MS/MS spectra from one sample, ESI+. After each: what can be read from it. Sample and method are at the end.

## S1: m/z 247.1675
• 83.061 — 12 C4H7N2+,
• 110.086 — 6,
• 120.079 — 4,
• 124.087 — 100 C6H10N3+,
• 125.092 — 5,
• 148.076 — 4,
• 165.113 — 17 C8H13N4+ (C4H6N2 lost),
• 168.970 — 5,
• 179.101 — 6,
• 189.116 — 12,
• 201.124 — 6,
• 206.094 — 5,
• 247.170 — 14 precursor
Interpretation: Composition C12H19N6+; not identified further. A better scan would help confirm this. Retention 7.7 min.

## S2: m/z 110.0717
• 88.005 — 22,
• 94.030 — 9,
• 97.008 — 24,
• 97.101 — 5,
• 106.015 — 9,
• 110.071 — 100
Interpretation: Ion C5H8N3+, likely [M+H]+ of C5H7N3; structure open. Retention 7.8 min.

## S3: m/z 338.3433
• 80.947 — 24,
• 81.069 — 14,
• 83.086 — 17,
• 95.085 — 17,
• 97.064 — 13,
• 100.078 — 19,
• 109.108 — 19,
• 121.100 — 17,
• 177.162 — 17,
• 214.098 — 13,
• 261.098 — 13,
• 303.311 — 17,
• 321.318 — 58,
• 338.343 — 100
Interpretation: Composition C22H44NO+; not identified further. A better scan would help confirm this. Retention 7.9 min.

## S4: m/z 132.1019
• 86.097 — 100 C5H12N+ (CH2O2 lost),
• 87.083 — 7,
• 87.097 — 7,
• 109.018 — 9,
• 111.023 — 10,
• 114.053 — 4,
• 116.035 — 5,
• 132.102 — 30 precursor
Interpretation: [M+H]+ of C6H13NO2; a weak lead is Leucine, CC(C)CC(N)C(=O)O or something close to it. Class: Carboxylic acids and derivatives. A better scan would help confirm this. Retention 8.0 min.
Possible structures for C6H13NO2 [M+H]+ (probability): Leucine, CC(C)CC(N)C(=O)O (0.67); Isoleucine, CCC(C)C(N)C(=O)O (0.04); none of these (0.29)

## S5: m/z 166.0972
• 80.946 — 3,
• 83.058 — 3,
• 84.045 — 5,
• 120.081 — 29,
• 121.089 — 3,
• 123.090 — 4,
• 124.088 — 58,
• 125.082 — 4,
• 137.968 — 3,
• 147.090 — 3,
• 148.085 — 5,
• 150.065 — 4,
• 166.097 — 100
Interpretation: Composition C8H12N3O+; not identified further. A better scan would help confirm this. Retention 8.1 min.

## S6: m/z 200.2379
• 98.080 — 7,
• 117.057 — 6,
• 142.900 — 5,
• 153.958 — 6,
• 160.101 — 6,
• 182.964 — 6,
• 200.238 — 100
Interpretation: Ion formula probably C13H30N+. Retention 8.2 min.

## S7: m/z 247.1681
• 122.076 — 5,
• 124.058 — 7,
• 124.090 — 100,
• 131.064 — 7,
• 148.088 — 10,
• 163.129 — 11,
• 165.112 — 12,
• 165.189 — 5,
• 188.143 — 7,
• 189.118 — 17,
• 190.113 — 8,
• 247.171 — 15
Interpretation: Ion formula probably C12H19N6+. A better scan would help confirm this. Much of the strong signal is not assigned to this ion. Retention 8.3 min.

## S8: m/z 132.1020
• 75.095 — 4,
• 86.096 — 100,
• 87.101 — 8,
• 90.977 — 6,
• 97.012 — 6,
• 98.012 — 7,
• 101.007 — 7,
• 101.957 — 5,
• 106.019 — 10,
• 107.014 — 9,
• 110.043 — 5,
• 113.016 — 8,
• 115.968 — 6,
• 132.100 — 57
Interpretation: Mass differences fit CH2O2 to 86.096. Fragments with one fitting formula: 86.096 C5H12N+. Commonly read as 86.096 (leucine or isoleucine immonium), though other structures fit. Candidate ion formulas, none certain: C6H14NO2+ (score 0.09, explains 24%). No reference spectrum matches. Retention 8.6 min.

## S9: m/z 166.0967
• 83.067 — 6,
• 107.063 — 7,
• 120.081 — 32,
• 121.084 — 5,
• 124.087 — 82 C6H10N3+ (C2H2O lost),
• 125.078 — 11,
• 131.049 — 7,
• 135.092 — 4,
• 148.086 — 9 C8H10N3+ (H2O lost),
• 166.098 — 100 precursor
Interpretation: Ion C8H12N3O+, likely [M+H]+ of C8H11N3O; structure open. A better scan would help confirm this. Retention 8.6 min.

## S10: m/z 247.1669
• 80.946 — 11,
• 124.066 — 9,
• 124.087 — 100 C6H10N3+,
• 125.085 — 14,
• 148.096 — 5
Interpretation: Ion formula probably C12H19N6+. A better scan would help confirm this. Retention 8.8 min.

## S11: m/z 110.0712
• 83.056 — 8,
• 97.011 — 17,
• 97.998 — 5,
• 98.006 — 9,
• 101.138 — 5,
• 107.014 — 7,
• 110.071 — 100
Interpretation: Ion formula probably C5H8N3+. A better scan would help confirm this. Retention 8.8 min.

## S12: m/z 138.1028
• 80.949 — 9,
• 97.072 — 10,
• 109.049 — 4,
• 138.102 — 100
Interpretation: Ion C7H12N3+, likely [M+H]+ of C7H11N3; structure open. Retention 8.9 min.

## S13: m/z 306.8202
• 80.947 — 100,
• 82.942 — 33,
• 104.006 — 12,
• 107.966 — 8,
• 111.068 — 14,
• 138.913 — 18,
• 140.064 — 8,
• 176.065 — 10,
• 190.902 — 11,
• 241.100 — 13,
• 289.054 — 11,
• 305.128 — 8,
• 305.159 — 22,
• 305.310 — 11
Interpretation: Likely inorganic or metal-containing ion. A better scan would help confirm this. Retention 9.0 min.

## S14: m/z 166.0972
• 83.061 — 4 C4H7N2+ (C4H5NO lost),
• 84.047 — 5,
• 103.055 — 3,
• 107.062 — 5,
• 120.080 — 8,
• 124.086 — 77 C6H10N3+ (C2H2O lost),
• 125.071 — 10 C6H9N2O+ (C2H3N lost),
• 148.083 — 4,
• 149.072 — 6 C8H9N2O+ (NH3 lost),
• 166.098 — 100 precursor
Interpretation: Ion C8H12N3O+, likely [M+H]+ of C8H11N3O; structure open. A better scan would help confirm this. Retention 9.2 min.

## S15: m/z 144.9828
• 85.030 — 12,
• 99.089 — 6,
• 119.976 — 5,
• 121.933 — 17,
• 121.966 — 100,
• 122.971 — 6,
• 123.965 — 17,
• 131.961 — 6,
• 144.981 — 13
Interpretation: Likely inorganic or metal-containing ion. Retention 9.2 min.

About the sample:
Source: Escherichia coli
Acquired on: maXis 4G
Preparation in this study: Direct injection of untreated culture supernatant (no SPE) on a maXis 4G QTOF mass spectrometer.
Material: culture supernatant
Setting: American Gut bloom isolates
Method: direct injection, maXis 4G
Extract: untreated, no SPE
Study: AMG Bloom Attack untreated supernatant
Tags: bloom, bacteria, cultures
MassIVE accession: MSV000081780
